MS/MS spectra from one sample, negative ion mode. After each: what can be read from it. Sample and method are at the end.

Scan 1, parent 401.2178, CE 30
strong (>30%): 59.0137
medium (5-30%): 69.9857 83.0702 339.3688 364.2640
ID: Tentative composition C20H33O8-. (p = 0.89) The spectrum may be mixed. Elutes at 103 s.
Peaks:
  59.0137: C2H3O2-

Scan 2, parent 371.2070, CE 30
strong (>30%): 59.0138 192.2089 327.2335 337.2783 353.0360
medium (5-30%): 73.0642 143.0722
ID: Tentative composition C19H31O7-. Some main peaks are unassigned, so the spectrum may be mixed. The spectrum may be mixed. Elutes at 104 s.

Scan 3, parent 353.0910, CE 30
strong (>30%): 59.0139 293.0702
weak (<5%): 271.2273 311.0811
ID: Precursor loses C2H4O2 to 293.0702. Tentative formulas, best first: C13H21O9S- (86% of fragment height). The first would be C13H22O9S as [M-H]-. If C13H21O9S-: fragments: 311.0811 C11H19O8S-, 293.0702 C11H17O7S-, 59.0139 C2H3O2-. Elutes at 102 s.

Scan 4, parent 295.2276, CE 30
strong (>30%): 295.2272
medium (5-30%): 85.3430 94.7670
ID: The ion is C18H31O3-. This scan alone may not settle the call. The spectrum may be mixed. Elutes at 102 s.

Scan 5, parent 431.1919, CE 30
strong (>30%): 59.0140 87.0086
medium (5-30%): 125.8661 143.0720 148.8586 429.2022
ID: Tentative composition C20H31O10-. (p = 0.69) The spectrum may be mixed. Elutes at 104 s.
Peaks:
  59.0140: C2H3O2-
  87.0086: C3H3O3-
  143.0720: C7H11O3-

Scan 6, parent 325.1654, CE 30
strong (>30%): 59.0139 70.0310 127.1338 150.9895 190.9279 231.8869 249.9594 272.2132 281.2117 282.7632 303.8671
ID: Tentative composition C17H25O6-. This scan alone may not settle the call. The spectrum may be mixed. Elutes at 104 s.

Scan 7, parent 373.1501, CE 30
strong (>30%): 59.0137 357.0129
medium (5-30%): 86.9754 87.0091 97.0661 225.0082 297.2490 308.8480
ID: Tentative composition C17H25O9-. This scan alone may not settle the call. Some main peaks are unassigned, so the spectrum may be mixed. The spectrum may be mixed. Elutes at 104 s.

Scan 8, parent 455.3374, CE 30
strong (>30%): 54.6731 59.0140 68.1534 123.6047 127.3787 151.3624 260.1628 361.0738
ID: Tentative composition C26H47O6-. Some main peaks are unassigned, so the spectrum may be mixed. The spectrum may be mixed. Elutes at 104 s.

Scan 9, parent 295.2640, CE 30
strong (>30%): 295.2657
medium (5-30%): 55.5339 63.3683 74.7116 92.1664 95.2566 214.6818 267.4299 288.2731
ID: Tentative composition C19H35O2-. This scan alone may not settle the call. The spectrum may be mixed. Elutes at 104 s.

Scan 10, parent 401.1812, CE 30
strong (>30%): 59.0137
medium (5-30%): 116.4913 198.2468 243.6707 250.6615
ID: The ion is C19H29O9-. This scan alone may not settle the call. (p = 0.96) The spectrum may be mixed. Elutes at 104 s.
Peaks:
  59.0137: C2H3O2-

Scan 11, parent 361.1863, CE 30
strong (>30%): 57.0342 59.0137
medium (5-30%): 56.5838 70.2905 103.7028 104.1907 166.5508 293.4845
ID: The ion is C17H29O8-. (p = 0.99) The spectrum may be mixed. Elutes at 102 s.
Peaks:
  57.0342: C3H5O-
  59.0137: C2H3O2-

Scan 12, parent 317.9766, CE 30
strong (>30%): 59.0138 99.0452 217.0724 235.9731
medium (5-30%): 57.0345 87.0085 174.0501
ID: Probably not a sample metabolite as such: salt cluster ion, C6H11NO8PNaK-. This scan alone may not settle the call. (p = 0.81) The spectrum may be mixed. Elutes at 101 s.

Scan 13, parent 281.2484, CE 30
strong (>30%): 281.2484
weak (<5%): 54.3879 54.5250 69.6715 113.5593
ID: Tentative composition C18H33O2-. This scan alone may not settle the call. Elutes at 103 s.

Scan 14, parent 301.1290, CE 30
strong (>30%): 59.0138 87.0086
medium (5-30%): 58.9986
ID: Tentative composition C14H21O7-. This scan alone may not settle the call. (p = 0.87) The spectrum may be mixed. Elutes at 104 s.
Peaks:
  59.0138: C2H3O2-
  87.0086: C3H3O3-

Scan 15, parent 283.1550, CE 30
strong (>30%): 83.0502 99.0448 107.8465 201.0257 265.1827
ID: Tentative composition C15H23O5-. The spectrum may be mixed. Elutes at 103 s.

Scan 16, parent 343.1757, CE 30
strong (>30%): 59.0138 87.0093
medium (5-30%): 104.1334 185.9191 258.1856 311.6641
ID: Tentative composition C17H27O7-. (p = 0.78) The spectrum may be mixed. Elutes at 104 s.
Peaks:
  59.0138: C2H3O2-
  87.0093: C3H3O3-

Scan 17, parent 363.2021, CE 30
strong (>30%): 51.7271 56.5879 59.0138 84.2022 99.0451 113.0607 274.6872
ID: Tentative composition C17H31O8-. (p = 0.58) The spectrum may be mixed. Elutes at 103 s.
Peaks:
  59.0138: C2H3O2-
  99.0451: C5H7O2-
  113.0607: C6H9O2-

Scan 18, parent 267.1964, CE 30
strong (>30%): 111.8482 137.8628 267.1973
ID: The ion is C16H27O3-. Another ion of the same compound would help confirm this. The spectrum may be mixed. Elutes at 103 s.

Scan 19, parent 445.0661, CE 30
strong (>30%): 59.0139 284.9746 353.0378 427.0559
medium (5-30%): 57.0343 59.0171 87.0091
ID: Reads as metal adduct ion. (p = 0.51) The spectrum may be mixed. Elutes at 103 s.

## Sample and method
Sample origin: Caenorhabditis elegans
Instrument: Thermo Orbitrap ID-X Tribrid
Study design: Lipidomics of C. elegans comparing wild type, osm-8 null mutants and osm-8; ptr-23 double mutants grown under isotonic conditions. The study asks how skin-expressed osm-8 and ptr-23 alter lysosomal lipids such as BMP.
Run details: material: whole worms (day 1 adults); medium: NGM plates with OP50, 51 mM NaCl; method: negative mode lipidomics, C18; time: day 1 adult; genotype: osm-8(dr170) ptr-23(dr180) double mutant
Data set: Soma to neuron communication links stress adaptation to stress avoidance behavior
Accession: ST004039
